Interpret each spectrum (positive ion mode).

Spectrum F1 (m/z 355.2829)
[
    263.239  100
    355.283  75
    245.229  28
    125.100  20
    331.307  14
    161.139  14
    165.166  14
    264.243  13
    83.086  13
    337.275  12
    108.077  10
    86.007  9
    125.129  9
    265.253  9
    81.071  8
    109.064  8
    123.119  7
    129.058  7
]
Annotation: Tentatively the lipid MG 18:2 (C21H38O4, [M+H]+). Confidence 0.59. RT = 9.5 min

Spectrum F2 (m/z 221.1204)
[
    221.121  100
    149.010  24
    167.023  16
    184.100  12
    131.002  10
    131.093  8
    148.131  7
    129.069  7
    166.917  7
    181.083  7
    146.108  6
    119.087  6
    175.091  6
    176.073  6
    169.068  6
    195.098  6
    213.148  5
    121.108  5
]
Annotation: No annotation. RT = 9.5 min

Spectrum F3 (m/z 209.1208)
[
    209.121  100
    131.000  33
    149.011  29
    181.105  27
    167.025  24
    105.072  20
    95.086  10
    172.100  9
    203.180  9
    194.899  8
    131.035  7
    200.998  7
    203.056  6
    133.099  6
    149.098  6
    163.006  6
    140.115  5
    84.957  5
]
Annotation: Unassigned. RT = 9.6 min

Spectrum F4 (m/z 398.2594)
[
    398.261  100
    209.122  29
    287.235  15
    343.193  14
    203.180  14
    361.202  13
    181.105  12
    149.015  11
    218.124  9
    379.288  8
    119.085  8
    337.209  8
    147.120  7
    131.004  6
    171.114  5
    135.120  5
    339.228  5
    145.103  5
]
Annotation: No annotation. RT = 9.6 min

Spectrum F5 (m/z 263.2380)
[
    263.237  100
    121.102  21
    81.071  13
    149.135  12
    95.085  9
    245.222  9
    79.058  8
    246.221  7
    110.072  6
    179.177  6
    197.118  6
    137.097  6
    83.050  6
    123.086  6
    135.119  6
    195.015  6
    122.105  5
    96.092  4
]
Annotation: Ion formula C18H31O+; adduct and structure open. Possibly formed in the source. RT = 9.6 min

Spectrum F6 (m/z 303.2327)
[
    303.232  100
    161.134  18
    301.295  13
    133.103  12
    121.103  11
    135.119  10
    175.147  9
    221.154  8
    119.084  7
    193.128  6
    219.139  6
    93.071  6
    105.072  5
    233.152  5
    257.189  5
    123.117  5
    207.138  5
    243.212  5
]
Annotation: Mass differences fit C2H4O2 to 243.212. Ion formula C20H31O2+; adduct and structure open. A better scan would help confirm this. RT = 9.6 min

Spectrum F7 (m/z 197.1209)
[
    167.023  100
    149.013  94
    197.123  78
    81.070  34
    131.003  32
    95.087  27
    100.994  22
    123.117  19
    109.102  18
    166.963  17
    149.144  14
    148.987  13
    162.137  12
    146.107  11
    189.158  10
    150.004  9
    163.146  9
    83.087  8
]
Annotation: No annotation. RT = 9.6 min

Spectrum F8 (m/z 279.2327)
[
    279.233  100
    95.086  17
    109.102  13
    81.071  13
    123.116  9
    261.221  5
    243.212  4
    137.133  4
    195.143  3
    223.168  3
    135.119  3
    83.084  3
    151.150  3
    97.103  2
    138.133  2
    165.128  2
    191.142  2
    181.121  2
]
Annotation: Mass differences fit 2 H2O to 243.212. Probably FA 18:3, C18H30O2, as [M+H]+. Confidence 0.79. RT = 9.7 min

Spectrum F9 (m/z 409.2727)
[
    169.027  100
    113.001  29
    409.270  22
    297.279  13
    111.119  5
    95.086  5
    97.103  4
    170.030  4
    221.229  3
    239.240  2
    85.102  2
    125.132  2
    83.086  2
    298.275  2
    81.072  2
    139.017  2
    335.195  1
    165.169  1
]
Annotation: Ion formula probably C20H42O6P+. Confidence 0.58. RT = 9.7 min.
Candidates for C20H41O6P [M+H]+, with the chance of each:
- CCCCCCCCCCCCCCCC1OCC(COP(=O)(O)OC)O1 (in silico): 16%
- none of these: 84%

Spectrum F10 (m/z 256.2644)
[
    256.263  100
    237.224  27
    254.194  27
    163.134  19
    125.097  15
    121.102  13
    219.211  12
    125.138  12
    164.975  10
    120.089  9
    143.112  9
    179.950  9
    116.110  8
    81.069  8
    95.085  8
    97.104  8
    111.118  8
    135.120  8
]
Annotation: Ion formula probably C16H34NO+. A better scan would help confirm this. RT = 9.9 min

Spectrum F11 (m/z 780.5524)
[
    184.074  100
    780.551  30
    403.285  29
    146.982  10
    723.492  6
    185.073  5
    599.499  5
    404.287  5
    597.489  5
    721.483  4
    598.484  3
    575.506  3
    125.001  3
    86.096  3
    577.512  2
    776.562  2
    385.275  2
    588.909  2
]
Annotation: Ion formula probably C42H80NNaO8P+. Likely class: Glycerophospholipids. Confidence 0.62. RT = 9.9 min

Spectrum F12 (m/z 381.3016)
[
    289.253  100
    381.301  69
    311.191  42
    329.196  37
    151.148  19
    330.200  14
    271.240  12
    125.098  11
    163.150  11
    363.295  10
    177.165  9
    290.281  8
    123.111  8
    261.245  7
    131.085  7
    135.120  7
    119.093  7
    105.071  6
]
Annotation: Ion formula probably C23H41O4+. RT = 10.0 min

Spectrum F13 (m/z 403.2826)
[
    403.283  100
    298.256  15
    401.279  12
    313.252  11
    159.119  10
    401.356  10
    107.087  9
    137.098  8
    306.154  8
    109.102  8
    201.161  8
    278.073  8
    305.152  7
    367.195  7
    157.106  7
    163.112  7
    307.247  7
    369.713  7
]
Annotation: Ion formula probably C23H40NaO4+. This ion alone may not settle the call. RT = 10.0 min

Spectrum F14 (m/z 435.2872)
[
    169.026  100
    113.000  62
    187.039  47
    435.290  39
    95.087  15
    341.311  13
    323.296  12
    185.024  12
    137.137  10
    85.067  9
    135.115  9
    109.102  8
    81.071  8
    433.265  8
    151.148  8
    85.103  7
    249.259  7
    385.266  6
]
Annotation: By mass alone: 109.102 C8H13+, 95.087 C7H11+, 81.071 C6H9+. Tentative formulas, best first: C22H44O6P+ 0.52. The first would be C22H43O6P as [M+H]+. RT = 10.0 min

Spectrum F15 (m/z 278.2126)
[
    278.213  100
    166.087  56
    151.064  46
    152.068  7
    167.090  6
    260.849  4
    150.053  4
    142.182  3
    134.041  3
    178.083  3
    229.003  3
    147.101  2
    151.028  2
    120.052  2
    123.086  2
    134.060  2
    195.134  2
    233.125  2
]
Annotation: Likely 2-Ethylhexyl 4-(dimethylamino)benzoate, CCCCC(CC)COC(=O)c1ccc(N(C)C)cc1 (C17H27NO2, [M+H]+). Likely class: Benzene and substituted derivatives. A better scan would help confirm this. Confidence 0.76. RT = 10.0 min.
Candidates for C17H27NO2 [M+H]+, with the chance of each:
- 2-Ethylhexyl 4-(dimethylamino)benzoate, CCCCC(CC)COC(=O)c1ccc(N(C)C)cc1: 76%
- octyl 4-(dimethylamino)benzoate, CCCCCCCCOC(=O)c1ccc(N(C)C)cc1: 3%
- octan-2-yl 4-(dimethylamino)benzoate, CCCCCCC(C)OC(=O)c1ccc(N(C)C)cc1: 3%
- none of these: 18%

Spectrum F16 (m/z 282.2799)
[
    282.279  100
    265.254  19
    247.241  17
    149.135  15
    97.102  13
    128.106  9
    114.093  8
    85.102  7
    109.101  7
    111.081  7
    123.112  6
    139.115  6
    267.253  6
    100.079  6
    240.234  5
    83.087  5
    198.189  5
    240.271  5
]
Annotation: Mass differences fit NH3 to 265.254, C2H2O to 240.271, C3H6 to 240.234. Probably FA 18:1 amide, C18H35NO, as [M+H]+. RT = 10.1 min

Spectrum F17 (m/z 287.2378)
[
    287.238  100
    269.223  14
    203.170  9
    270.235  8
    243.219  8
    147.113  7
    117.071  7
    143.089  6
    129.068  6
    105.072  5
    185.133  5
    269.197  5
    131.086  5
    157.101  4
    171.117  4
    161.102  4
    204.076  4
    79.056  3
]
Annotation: Ion formula C20H31O+; adduct and structure open. RT = 10.1 min

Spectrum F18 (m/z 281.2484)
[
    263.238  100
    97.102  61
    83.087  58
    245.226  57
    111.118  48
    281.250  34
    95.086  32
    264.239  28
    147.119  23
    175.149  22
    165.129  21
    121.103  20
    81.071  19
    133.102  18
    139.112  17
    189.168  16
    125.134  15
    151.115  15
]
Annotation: Mass differences fit H2O to 263.238. Ion C18H33O2+, likely [M+H]+ of C18H32O2; structure open. Likely class: Fatty Acyls. Confidence 0.83. RT = 10.2 min

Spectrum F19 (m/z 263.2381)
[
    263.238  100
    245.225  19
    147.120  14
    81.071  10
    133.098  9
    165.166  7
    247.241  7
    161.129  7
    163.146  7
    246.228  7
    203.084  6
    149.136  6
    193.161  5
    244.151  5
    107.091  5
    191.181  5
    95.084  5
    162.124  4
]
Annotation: Ion formula C18H31O+; adduct and structure open. RT = 10.2 min

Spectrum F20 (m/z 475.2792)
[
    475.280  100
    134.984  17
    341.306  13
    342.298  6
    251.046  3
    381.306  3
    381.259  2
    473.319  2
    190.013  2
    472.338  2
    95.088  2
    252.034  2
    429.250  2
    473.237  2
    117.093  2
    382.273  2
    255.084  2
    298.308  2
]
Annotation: Ion C22H45NaO7P+, likely [M+Na]+ of C22H45O7P; structure open. Likely class: Glycerophospholipids. Confidence 0.76. RT = 10.4 min.
Candidates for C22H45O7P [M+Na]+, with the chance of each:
- CCCCCCCCCCCCCCCCCC(=O)OCC(O)COP(=O)(O)OC: 46%
- none of these: 54%

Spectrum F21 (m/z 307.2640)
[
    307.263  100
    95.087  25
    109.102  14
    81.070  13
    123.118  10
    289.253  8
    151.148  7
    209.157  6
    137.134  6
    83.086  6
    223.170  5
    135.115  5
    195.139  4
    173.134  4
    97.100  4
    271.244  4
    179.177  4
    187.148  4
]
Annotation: Mass differences fit H2O to 289.253, 2 H2O to 271.244. Ion C20H35O2+, likely [M+H]+ of C20H34O2; structure open. Confidence 0.80. RT = 10.5 min

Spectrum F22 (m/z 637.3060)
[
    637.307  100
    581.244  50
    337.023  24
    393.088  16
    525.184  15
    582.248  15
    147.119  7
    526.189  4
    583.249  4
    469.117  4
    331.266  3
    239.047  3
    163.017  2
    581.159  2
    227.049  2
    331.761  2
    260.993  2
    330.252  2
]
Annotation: Mass differences fit C4H8 to 581.244. Ion formula probably C33H51O8P2+. Confidence 0.58. RT = 10.5 min.
Candidates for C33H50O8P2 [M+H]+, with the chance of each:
- CC(C)(C)c1ccc(OP2(=O)OCC3(CO2)COP(=O)(Oc2ccc(C(C)(C)C)cc2C(C)(C)C)OC3)c(C(C)(C)C)c1: 28%
- none of these: 72%

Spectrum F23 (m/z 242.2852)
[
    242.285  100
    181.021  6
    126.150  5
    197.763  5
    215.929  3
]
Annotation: Ion formula probably C16H36N+. RT = 10.6 min

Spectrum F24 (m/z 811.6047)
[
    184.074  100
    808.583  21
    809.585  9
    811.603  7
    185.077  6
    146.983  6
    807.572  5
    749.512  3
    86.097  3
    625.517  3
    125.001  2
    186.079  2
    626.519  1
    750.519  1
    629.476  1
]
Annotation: Probably PC 38:4, C46H84NO8P, as [M+H]+. The selected precursor is its M+1 isotope peak. Confidence 0.90. RT = 10.6 min

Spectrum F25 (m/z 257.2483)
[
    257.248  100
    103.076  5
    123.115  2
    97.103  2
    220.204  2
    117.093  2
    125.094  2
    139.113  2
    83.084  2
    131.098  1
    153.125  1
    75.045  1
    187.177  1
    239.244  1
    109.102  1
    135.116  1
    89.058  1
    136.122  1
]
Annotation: Ion formula C16H33O2+; adduct and structure open. RT = 10.6 min

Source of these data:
Sample origin: Mus musculus
Acquired on: maXis
Study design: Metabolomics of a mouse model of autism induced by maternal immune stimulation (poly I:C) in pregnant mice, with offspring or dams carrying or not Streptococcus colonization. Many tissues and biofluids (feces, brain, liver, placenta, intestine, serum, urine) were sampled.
Run details: material: colon; treatment: poly I:C, no Streptococcus
Dataset: CalTech murine model autism study 2nd set
